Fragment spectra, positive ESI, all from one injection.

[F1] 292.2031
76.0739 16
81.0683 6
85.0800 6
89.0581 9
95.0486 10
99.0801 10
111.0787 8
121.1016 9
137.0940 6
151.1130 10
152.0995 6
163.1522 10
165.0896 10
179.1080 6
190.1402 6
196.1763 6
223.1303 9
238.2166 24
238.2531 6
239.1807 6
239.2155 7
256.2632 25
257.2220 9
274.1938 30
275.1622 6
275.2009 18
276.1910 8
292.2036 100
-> By mass alone: 121.1016 C9H13+. No formula scored well. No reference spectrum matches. Retention time: 5.9 min.

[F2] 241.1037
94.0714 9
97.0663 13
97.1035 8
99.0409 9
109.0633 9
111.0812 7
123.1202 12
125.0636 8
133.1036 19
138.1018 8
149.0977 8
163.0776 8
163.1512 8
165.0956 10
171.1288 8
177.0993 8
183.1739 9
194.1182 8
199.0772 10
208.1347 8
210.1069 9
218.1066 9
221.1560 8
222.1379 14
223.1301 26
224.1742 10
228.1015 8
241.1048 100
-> By mass alone: 111.0812 C7H11O+. No formula scored well. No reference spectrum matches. Retention time: 4.0 min.

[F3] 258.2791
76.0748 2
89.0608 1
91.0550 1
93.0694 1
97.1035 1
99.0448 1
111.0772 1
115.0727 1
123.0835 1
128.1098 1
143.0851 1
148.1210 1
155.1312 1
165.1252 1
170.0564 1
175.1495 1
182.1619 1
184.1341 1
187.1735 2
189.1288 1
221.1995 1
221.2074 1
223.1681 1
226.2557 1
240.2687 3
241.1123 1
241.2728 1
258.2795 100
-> Ion formula probably C16H36NO+. Retention time: 6.0 min.

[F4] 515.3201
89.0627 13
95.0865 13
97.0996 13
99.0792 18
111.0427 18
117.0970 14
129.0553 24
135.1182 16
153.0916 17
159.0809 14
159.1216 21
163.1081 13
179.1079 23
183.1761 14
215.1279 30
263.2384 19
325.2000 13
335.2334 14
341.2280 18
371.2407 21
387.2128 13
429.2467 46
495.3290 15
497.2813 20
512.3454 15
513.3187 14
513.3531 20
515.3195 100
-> By mass alone: 129.0553 C6H9O3+, 95.0865 C7H11+. No formula scored well. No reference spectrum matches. Retention time: 5.7 min.

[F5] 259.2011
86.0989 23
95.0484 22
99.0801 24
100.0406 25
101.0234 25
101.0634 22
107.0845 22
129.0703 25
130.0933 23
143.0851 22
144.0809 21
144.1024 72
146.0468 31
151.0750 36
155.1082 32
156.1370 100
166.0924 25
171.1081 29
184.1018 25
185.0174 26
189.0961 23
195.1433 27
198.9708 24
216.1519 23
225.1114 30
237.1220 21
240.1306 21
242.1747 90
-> Ion formula probably C13H27N2O3+. Retention time: 2.7 min.

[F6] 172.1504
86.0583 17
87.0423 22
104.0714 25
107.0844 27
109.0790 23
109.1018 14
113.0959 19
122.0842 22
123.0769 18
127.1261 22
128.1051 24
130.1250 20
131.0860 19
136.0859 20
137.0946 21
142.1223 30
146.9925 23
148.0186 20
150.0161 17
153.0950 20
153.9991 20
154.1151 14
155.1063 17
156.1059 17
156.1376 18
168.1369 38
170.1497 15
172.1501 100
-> No formula scored well. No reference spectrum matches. Retention time: 4.9 min.

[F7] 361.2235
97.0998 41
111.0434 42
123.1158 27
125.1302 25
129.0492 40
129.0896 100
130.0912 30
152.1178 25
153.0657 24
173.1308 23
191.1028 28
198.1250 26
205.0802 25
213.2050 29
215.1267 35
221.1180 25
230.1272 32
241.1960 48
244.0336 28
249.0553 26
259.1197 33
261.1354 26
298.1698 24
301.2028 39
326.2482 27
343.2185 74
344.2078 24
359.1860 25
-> Mass differences fit C2H4O2 to 301.2028. By mass alone: 152.1178 C8H14N3+. No formula scored well. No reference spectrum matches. Retention time: 5.2 min.

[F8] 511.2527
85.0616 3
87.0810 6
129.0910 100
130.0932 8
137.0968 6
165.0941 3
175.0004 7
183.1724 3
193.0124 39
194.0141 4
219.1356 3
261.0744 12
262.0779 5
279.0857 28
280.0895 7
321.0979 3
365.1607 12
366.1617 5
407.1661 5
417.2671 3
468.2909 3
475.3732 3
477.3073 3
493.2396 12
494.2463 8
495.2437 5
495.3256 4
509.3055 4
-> Mass differences fit H2O to 493.2396. By mass alone: 137.0968 C9H13O+, 87.0810 C5H11O+. No formula scored well. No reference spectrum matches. Retention time: 5.6 min.

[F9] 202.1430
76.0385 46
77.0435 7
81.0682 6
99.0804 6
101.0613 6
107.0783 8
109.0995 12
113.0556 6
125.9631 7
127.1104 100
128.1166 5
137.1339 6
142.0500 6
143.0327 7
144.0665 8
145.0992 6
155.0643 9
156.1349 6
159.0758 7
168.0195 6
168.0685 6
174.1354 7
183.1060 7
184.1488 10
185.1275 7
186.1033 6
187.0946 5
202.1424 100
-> The ion is C10H20NO3+. Retention time: 4.0 min.

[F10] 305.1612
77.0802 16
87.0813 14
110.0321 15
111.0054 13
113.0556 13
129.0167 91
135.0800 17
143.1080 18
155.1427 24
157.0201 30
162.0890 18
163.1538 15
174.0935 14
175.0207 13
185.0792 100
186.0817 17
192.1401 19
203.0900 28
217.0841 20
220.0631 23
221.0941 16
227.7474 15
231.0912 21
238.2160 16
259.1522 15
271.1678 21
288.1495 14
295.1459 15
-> Mass differences fit C6H10O5 to 143.1080. By mass alone: 87.0813 C5H11O+. Ranked ion formulas (unconfirmed): C15H21N4O3+, score 0.08. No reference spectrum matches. Retention time: 4.8 min.

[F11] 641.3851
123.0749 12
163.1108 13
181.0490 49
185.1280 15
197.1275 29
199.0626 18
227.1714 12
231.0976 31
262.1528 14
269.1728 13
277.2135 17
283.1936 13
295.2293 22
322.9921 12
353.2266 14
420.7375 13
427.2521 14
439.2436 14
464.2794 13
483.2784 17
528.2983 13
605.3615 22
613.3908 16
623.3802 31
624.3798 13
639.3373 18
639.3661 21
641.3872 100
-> Mass differences fit CO to 613.3908, 2 H2O to 605.3615. No formula scored well. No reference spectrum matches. Retention time: 4.4 min.

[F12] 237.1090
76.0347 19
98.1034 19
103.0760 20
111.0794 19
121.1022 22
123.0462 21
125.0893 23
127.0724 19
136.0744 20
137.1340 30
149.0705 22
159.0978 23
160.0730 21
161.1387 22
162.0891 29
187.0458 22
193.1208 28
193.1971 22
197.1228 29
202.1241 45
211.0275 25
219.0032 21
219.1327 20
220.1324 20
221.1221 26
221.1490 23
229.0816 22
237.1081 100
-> Ion formula probably C11H18NaO4+. This ion alone may not settle the call. Some main peaks are unassigned, so the spectrum may be mixed. Retention time: 4.1 min.

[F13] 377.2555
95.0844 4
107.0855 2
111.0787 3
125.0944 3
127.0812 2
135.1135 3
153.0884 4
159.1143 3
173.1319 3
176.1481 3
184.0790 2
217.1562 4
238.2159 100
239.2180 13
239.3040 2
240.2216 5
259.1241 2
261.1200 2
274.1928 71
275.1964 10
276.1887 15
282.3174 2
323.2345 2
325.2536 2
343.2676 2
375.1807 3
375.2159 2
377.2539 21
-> Ranked ion formulas (unconfirmed): C20H33N4O3+, score 0.09. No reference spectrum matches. Retention time: 4.7 min.

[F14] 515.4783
89.0609 4
95.0846 5 C7H11+
121.1008 5 C9H13+
125.0591 3
133.0864 3
137.0946 5
155.1067 4
161.1319 5 C12H17+
184.1695 3
199.1365 4
205.1227 4
210.1217 5
240.2310 11 C15H30NO+
241.2139 4
241.2378 4
250.1986 3
258.2422 100 C15H32NO2+
259.2457 23
259.2790 4
263.2414 6
287.1979 5
333.1961 4
483.3523 3
497.3650 5
498.3615 4
499.3222 5
513.2786 5
513.3404 5
-> A weak lead: FA 12:0 amide of isopropanolamine, C15H31NO2, [2M+H]+. This ion alone may not settle the call. (p = 0.62). Retention time: 5.8 min.

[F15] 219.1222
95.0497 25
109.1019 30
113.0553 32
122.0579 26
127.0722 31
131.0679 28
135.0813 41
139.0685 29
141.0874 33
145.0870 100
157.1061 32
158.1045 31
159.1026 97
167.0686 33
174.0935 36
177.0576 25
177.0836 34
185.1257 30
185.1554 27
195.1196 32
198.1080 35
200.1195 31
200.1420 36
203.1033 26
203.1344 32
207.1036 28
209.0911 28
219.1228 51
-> By mass alone: 159.1026 C8H15O3+, 145.0870 C7H13O3+, 109.1019 C8H13+. No formula scored well. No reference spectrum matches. Retention time: 4.1 min.

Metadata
Listed for the study as a whole: Homo sapiens, environmental samples
Instrument: maXis
Preparation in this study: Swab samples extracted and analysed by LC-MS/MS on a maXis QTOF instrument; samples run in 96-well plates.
This injection: material: house floor surface
Title: Amazon skin and environmental samples
